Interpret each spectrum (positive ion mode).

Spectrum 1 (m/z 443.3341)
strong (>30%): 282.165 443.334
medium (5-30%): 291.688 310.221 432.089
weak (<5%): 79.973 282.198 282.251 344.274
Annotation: Ion formula probably C23H48NaO6+. A better scan would help confirm this. tR 407 s.

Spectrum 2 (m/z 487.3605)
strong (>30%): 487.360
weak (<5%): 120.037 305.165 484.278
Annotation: Ion formula probably C25H52NaO7+. A better scan would help confirm this. tR 413 s.

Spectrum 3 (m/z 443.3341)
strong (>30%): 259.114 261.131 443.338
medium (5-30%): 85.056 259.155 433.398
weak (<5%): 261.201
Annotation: Not annotated. tR 419 s.

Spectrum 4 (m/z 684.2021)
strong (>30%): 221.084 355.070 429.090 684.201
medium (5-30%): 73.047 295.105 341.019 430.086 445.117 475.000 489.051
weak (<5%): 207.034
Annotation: Likely siloxane background ion. (p = 0.95). tR 419 s.

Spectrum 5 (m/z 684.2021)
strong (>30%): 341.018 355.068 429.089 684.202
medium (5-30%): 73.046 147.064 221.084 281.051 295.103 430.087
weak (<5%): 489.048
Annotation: Likely siloxane background ion. (p = 0.95). tR 420 s.

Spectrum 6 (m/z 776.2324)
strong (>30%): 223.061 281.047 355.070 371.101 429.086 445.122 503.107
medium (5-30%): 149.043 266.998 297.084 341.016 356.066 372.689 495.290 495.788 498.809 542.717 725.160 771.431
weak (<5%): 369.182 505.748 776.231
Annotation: Likely siloxane background ion. (p = 0.95). tR 420 s.

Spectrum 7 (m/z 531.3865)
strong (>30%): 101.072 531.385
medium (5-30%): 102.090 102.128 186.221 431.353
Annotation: Ion formula probably C27H56NaO8+. This ion alone may not settle the call. tR 421 s.

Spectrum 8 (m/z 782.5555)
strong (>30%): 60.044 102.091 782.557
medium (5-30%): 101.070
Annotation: Fragments with one fitting formula: 101.070 C4H9N2O+, 60.044 C2H6NO+. tR 422 s.

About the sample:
Source: Thapsia garganica
Preparation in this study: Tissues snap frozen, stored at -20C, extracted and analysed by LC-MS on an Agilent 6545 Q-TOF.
Study: Thapsia Chemical Defense
